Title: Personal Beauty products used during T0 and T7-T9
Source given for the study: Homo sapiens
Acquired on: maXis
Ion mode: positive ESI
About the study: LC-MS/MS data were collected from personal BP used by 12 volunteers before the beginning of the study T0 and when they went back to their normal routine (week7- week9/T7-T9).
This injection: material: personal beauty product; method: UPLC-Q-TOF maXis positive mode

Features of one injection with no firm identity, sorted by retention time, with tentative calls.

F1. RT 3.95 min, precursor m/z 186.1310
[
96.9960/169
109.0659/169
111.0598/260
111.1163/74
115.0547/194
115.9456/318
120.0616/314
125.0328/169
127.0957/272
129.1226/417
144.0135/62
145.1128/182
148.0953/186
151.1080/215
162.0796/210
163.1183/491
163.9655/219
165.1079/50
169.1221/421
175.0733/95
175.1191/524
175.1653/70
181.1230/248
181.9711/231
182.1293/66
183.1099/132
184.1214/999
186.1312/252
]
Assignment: By mass alone: 111.1163 C8H15+.

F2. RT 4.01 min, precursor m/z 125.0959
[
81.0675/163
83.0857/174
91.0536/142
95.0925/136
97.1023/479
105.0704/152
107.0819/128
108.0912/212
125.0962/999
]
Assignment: Likely formula C8H12O ([M+H]+, ion C8H13O+).
Peak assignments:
- 83.0857 C6H11+ loss of C2H2O
- 91.0536 C7H7+ loss of CH6O
- 97.1023 C7H13+ loss of CO
- 125.0962 precursor

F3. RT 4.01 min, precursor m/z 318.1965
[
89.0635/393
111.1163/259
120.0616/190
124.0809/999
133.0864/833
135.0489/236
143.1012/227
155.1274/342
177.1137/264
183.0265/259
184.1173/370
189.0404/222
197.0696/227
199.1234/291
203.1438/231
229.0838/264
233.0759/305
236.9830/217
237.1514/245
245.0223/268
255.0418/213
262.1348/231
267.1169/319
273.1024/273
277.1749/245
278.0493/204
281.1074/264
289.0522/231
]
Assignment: Precursor loses C4H8 to 262.1348. By mass alone: 111.1163 C8H15+.

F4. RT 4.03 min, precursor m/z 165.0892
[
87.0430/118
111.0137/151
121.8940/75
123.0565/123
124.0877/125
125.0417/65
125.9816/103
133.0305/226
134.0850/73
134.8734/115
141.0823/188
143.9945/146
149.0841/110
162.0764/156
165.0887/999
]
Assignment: Ion formula C8H14NaO2+; adduct and structure open. Another ion of the same compound would help confirm this. Some main peaks are unassigned, so the spectrum may be mixed.

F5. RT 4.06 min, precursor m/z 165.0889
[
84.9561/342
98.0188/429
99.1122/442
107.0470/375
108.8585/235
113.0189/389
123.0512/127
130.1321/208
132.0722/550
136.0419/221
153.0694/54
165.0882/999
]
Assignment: Best ion formula, uncertain: C8H14NaO2+. Another ion of the same compound would help confirm this. Some main peaks are unassigned, so the spectrum may be mixed.

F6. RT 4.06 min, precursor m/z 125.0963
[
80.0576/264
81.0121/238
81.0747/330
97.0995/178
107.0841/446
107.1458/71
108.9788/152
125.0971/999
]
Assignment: Best ion formula, uncertain: C8H13O+.

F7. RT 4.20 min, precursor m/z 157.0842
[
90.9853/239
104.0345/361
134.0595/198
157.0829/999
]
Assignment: Best ion formula, uncertain: C6H14NaO3+. Another ion of the same compound would help confirm this.

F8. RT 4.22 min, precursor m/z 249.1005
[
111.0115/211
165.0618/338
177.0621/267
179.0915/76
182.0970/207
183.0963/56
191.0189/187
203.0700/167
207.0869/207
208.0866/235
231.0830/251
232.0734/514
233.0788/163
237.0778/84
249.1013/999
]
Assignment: Best ion formula, uncertain: C16H13N2O+. A better scan would help confirm this.

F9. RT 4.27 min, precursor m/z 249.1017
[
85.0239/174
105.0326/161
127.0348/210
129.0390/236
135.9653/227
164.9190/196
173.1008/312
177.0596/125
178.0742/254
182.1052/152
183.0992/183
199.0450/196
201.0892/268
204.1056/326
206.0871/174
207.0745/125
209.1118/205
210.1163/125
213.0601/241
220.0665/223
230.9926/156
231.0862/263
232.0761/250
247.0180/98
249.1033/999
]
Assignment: Ion formula C16H13N2O+; adduct and structure open. A better scan would help confirm this. Some main peaks are unassigned, so the spectrum may be mixed.

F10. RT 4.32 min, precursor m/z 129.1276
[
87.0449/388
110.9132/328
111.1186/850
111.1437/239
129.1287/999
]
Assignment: Likely formula C8H16O ([M+H]+, ion C8H17O+).

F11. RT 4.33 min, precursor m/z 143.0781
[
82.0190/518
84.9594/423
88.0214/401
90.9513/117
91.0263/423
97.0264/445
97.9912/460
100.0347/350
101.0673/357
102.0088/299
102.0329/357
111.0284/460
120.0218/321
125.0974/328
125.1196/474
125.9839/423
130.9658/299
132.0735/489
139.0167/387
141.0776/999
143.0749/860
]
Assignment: Precursor loses C2H2O to 101.0673.

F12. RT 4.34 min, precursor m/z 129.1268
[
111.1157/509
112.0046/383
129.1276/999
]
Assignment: Likely formula C8H16O ([M+H]+, ion C8H17O+). A better scan would help confirm this.
Peak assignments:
- 111.1157 C8H15+ loss of H2O
- 129.1276 precursor
Chance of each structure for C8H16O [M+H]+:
- 26% 2,5-diethyloxolane, CCC1CCC(CC)O1
- 3% 2,2,5,5-Tetramethyltetrahydrofuran, CC1(C)CCC(C)(C)O1
- 71% not listed

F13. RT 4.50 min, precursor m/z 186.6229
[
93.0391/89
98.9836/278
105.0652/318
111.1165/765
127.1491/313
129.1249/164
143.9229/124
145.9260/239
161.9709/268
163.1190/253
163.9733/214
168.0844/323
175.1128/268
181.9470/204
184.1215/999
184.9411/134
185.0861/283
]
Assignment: No annotation.

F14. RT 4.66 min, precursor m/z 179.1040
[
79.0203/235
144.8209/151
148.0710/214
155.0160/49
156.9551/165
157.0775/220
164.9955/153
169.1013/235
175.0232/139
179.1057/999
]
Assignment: Ion formula C9H16NaO2+; adduct and structure open. Another ion of the same compound would help confirm this. Some main peaks are unassigned, so the spectrum may be mixed.

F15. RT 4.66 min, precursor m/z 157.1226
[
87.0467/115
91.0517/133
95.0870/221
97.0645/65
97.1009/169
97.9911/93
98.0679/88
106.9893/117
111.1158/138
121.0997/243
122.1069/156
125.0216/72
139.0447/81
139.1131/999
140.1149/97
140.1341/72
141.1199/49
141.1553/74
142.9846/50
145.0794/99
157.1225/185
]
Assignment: Likely formula C9H16O2 ([M+H]+, ion C9H17O2+). A better scan would help confirm this.
Peak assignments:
- 97.0645 C6H9O+ loss of C3H8O
- 97.1009 C7H13+ loss of C2H4O2
- 111.1158 C8H15+ loss of CH2O2
- 121.0997 C9H13+ loss of 2 H2O
- 139.1131 C9H15O+ loss of H2O
- 157.1225 precursor

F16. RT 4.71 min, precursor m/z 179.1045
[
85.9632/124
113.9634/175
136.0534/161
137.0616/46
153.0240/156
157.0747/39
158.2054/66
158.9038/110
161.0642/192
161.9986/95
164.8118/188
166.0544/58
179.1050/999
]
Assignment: Ion formula C9H16NaO2+; adduct and structure open. Another ion of the same compound would help confirm this.

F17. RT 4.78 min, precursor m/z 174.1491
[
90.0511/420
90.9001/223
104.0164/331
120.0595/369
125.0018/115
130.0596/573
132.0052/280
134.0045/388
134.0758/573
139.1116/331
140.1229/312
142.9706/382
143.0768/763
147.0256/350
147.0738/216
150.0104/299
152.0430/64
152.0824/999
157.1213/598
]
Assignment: Ion formula C9H20NO2+; adduct and structure open. Some main peaks are unassigned, so the spectrum may be mixed.

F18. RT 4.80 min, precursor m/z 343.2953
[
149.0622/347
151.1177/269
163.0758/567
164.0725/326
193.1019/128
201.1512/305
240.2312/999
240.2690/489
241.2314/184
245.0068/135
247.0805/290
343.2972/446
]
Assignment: Best ion formula, uncertain: C19H39N2O3+.
Peak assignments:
- 163.0758 C10H11O2+ loss of C9H28N2O
- 240.2312 C15H30NO+ loss of C4H9NO2
- 240.2690 C16H34N+ loss of C3H5NO3
- 343.2972 precursor

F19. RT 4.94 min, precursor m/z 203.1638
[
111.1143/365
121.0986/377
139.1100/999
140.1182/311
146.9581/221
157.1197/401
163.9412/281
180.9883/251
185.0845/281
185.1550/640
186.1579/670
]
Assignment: Best ion formula, uncertain: C11H23O3+. Some main peaks are unassigned, so the spectrum may be mixed.
